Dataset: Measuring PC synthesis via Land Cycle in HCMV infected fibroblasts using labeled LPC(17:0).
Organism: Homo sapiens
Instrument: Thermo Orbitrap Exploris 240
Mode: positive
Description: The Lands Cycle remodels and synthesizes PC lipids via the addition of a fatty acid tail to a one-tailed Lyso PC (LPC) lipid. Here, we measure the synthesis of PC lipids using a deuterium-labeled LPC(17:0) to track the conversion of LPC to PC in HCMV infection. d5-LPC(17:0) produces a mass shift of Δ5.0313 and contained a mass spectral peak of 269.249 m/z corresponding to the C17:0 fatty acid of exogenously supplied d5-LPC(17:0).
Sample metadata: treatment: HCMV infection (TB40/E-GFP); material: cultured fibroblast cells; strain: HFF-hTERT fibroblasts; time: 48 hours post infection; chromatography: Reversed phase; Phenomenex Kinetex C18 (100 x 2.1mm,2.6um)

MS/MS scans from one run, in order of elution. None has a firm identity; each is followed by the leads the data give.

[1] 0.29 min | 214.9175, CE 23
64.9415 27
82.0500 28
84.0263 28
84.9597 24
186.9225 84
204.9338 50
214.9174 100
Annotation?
Tentative composition C5HClNaO4S+. This scan alone may not settle the call.

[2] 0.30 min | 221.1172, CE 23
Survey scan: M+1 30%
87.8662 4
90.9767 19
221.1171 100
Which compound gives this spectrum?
Tentative composition C13H17O3+. Possibly formed in the source.

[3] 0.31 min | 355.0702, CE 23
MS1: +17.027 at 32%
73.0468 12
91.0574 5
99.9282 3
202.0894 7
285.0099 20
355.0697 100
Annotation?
Likely siloxane background ion. This scan alone may not settle the call.

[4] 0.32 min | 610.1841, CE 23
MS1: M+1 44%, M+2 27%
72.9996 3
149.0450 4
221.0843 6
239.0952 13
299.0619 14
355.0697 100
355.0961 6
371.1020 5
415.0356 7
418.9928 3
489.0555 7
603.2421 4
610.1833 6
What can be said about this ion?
Likely siloxane background ion.

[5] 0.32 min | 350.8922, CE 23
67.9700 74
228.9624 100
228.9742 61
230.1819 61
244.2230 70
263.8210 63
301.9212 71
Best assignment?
Likely inorganic or metal-containing ion.

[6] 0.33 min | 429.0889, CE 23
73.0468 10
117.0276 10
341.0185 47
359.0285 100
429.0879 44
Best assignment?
Likely siloxane background ion. This scan alone may not settle the call.

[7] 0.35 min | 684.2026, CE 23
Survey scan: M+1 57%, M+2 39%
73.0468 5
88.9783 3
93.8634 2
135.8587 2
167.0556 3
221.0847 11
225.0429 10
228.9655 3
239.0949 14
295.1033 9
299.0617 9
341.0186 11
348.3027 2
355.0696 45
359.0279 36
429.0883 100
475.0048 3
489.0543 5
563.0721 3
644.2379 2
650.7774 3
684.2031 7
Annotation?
Likely siloxane background ion.

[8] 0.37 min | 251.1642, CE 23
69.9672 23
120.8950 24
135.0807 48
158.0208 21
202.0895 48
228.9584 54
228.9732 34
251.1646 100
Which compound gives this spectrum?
Tentative composition C15H23O3+. This scan alone may not settle the call.

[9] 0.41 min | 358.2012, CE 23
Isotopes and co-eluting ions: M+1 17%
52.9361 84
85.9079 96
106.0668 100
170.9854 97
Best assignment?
Tentative composition C21H28NO4+. This scan alone may not settle the call. Some main peaks are unassigned, so the spectrum may be mixed.

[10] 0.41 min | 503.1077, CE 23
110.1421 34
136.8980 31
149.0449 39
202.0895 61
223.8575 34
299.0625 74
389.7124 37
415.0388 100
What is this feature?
Likely siloxane background ion.

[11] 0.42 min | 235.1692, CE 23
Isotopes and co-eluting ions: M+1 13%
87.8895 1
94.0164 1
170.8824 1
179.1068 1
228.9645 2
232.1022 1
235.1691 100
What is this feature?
Tentative composition C15H23O2+.

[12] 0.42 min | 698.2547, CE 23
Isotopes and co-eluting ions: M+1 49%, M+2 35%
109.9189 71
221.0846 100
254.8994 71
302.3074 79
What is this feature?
Likely siloxane background ion. This scan alone may not settle the call.

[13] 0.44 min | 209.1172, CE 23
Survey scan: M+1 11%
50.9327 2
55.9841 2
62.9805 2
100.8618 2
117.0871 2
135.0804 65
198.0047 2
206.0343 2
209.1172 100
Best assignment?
Tentative composition C12H17O3+.
Peak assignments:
- m/z 209.1172 C12H17O3+ precursor
- m/z 135.0804 C9H11O+

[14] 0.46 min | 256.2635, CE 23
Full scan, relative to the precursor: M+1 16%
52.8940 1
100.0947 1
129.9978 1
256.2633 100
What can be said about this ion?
Tentative composition C16H34NO+.

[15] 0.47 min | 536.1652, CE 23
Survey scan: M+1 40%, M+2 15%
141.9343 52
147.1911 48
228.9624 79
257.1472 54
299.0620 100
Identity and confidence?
Likely siloxane background ion. This scan alone may not settle the call.
